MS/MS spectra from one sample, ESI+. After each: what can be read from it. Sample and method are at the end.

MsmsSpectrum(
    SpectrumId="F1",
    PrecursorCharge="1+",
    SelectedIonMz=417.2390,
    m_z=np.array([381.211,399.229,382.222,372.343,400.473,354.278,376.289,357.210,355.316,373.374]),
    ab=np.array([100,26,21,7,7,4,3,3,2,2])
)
Ion formula probably C23H33N2O5+. Some main peaks are unassigned, so the spectrum may be mixed. Observed at 6.5 min.

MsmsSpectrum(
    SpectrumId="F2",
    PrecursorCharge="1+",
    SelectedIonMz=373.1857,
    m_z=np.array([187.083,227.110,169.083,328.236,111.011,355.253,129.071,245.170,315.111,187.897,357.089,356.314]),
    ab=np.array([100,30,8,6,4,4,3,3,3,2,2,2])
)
Ion formula C18H29O8+; adduct and structure open. This scan alone may not settle the call. Some main peaks are unassigned, so the spectrum may be mixed. Observed at 6.7 min.

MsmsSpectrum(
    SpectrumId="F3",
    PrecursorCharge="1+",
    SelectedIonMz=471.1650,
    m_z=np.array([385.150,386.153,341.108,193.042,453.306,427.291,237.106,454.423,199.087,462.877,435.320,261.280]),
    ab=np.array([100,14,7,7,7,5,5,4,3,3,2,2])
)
Ion formula probably C25H27O9+. This scan alone may not settle the call. Observed at 6.7 min.

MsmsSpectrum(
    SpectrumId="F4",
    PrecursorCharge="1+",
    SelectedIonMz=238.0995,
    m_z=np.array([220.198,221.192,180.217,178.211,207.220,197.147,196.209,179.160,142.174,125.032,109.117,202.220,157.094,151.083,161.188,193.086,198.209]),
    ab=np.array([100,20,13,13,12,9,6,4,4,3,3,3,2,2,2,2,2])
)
Ion formula C13H17ClNO+; adduct and structure open. This scan alone may not settle the call. Some main peaks are unassigned, so the spectrum may be mixed. Observed at 6.9 min.

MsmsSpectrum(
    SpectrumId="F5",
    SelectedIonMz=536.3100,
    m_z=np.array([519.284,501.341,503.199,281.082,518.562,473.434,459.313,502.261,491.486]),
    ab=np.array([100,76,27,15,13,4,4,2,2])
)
Likely siloxane background ion. This scan alone may not settle the call. Observed at 7.1 min.

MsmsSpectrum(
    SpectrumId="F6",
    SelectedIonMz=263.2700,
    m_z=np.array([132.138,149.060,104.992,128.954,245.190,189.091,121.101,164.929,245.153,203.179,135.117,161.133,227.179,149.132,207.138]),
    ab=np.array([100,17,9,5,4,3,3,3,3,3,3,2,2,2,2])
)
Ion formula probably C14H35N2O2+. Observed at 7.1 min.
Fragment ions: 132.138 C7H18NO+

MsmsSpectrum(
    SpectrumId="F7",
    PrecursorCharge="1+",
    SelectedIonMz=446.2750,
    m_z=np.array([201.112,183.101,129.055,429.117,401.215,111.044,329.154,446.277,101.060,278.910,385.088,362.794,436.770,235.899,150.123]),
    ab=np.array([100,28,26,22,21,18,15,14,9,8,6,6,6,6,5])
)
Likely formula C22H36O8 ([M+NH4]+, ion C22H40NO8+). Observed at 7.1 min.
Chance of each structure for C22H36O8 [M+NH4]+: CC1(C)COC(=O)CCCCC(=O)OCC(C)(C)COC(=O)CCCCC(=O)OC1, p=0.09; O=C1CCCCCCC(=O)OCCCCOC(=O)CCCCC(=O)OCCCCO1 (in silico), p=0.08; none of these, p=0.83
Fragment ions: 101.060 C5H9O2+; 111.044 C6H7O2+; 129.055 C6H9O3+; 183.101 C10H15O3+; 201.112 C10H17O4+; 401.215 C20H33O8+ (loss of C2H7N); 446.277 C22H40NO8+ (precursor)

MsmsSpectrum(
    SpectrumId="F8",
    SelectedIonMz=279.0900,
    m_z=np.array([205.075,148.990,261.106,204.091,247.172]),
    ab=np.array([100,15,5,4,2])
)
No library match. Formula candidates: C14H16ClN2O2+ (score 0.30, explains 72%). Observed at 7.2 min.

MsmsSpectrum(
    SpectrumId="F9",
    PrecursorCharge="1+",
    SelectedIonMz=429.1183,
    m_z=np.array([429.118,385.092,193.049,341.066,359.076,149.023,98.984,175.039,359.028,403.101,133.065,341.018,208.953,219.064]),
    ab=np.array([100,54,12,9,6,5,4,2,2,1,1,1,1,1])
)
Likely formula C22H20O9 ([M+H]+, ion C22H21O9+). Observed at 7.2 min.
Chance of each structure for C22H20O9 [M+H]+: O=C1OCCOCCOC(=O)c2cccc(c2)C(=O)OCCOC(=O)c2cccc1c2, p=0.27; O=C1OCCOCCOC(=O)c2ccc(cc2)C(=O)OCCOC(=O)c2ccc1cc2, p=0.27; none of these, p=0.46
Fragment ions: 149.023 C8H5O3+; 175.039 C10H7O3+; 193.049 C10H9O4+; 341.066 C18H13O7+ (loss of C4H8O2); 359.076 C18H15O8+ (loss of C4H6O); 385.092 C20H17O8+ (loss of C2H4O); 429.118 C22H21O9+ (precursor)

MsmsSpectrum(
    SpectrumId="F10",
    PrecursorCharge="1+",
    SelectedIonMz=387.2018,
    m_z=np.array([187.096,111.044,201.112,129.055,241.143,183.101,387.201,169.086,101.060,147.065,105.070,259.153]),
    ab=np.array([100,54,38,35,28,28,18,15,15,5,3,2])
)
Likely formula C19H30O8 ([M+H]+, ion C19H31O8+). Observed at 7.3 min.
Fragment ions: 101.060 C5H9O2+; 111.044 C6H7O2+; 129.055 C6H9O3+; 147.065 C6H11O4+; 169.086 C9H13O3+; 183.101 C10H15O3+; 187.096 C9H15O4+; 201.112 C10H17O4+; 241.143 C13H21O4+; 387.201 C19H31O8+ (precursor)

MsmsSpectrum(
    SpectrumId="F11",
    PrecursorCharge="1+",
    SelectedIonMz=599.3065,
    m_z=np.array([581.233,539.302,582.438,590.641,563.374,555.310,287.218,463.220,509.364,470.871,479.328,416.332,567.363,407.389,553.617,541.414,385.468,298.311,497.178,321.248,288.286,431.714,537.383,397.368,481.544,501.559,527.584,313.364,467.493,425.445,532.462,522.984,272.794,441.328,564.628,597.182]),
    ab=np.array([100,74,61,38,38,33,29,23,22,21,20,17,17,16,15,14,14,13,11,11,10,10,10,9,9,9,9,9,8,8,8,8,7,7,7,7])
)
Ion formula probably C31H43N4O8+. This ion alone may not settle the call. Observed at 7.6 min.

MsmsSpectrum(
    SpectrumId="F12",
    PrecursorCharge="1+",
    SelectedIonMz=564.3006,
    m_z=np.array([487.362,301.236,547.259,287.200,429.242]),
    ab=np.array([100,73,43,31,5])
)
Ion formula C26H46NO12+; adduct and structure open. This scan alone may not settle the call. Observed at 7.6 min.

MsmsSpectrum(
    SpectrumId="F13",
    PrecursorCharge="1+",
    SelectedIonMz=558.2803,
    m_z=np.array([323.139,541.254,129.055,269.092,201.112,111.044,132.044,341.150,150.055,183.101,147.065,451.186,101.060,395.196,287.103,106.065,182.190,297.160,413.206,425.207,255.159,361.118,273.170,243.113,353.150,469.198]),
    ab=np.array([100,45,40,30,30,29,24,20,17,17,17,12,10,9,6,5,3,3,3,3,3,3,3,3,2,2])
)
Likely formula C29H36N2O8 ([M+NH4]+, ion C29H40N3O8+). Observed at 7.6 min.
Fragment ions: 101.060 C5H9O2+; 106.065 C7H8N+; 111.044 C6H7O2+; 129.055 C6H9O3+; 132.044 C8H6NO+; 147.065 C6H11O4+; 150.055 C8H8NO2+; 183.101 C10H15O3+; 201.112 C10H17O4+; 269.092 C15H13N2O3+; 287.103 C15H15N2O4+; 323.139 C19H19N2O3+; 341.150 C19H21N2O4+; 395.196 C23H27N2O4+; 541.254 C29H37N2O8+ (loss of NH3)

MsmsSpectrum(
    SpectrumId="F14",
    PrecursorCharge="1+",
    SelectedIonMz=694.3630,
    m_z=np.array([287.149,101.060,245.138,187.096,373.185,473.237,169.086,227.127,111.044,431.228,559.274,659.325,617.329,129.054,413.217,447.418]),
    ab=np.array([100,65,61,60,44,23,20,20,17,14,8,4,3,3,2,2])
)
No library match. Formula candidates: C32H56NO15+ (score 0.28, explains 95%). Observed at 7.7 min.

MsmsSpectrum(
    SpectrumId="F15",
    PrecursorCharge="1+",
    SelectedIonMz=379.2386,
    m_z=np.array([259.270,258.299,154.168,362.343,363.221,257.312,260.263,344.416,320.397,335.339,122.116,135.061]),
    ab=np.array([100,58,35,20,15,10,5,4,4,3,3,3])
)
Ion formula C24H31N2O2+; adduct and structure open. This scan alone may not settle the call. Some main peaks are unassigned, so the spectrum may be mixed. Observed at 8.2 min.

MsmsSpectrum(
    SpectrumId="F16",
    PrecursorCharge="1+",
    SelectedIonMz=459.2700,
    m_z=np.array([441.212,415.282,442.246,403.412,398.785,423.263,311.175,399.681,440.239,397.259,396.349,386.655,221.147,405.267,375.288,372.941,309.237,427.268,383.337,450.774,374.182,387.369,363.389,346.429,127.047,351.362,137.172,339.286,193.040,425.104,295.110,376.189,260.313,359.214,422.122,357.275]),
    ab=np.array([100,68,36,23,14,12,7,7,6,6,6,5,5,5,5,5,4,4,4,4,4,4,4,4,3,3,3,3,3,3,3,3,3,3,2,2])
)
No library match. No formula scored well. Losses from the precursor: NH3 to 442.246, CO2 to 415.282. Observed at 8.3 min.

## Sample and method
Source: Mus musculus; MERS coronavirus
MS platform: LTQ Orbitrap Velos
Preparation in this study: MPLEx chloroform/methanol extraction of lung homogenate; lipid (organic) phase analysed by LC-MS/MS on an LTQ Orbitrap Velos, positive mode, HSS T3 column.
Run details: time: day 7; treatment: icMERS-CoV MA1 infection, 5x10^4 pfu; material: lung; method: lipidomics LC-MS/MS positive mode, LTQ Orbitrap Velos, HSS T3; strain: C57BL/6J-hDPP4; dose: 5x10^4 pfu
Dataset: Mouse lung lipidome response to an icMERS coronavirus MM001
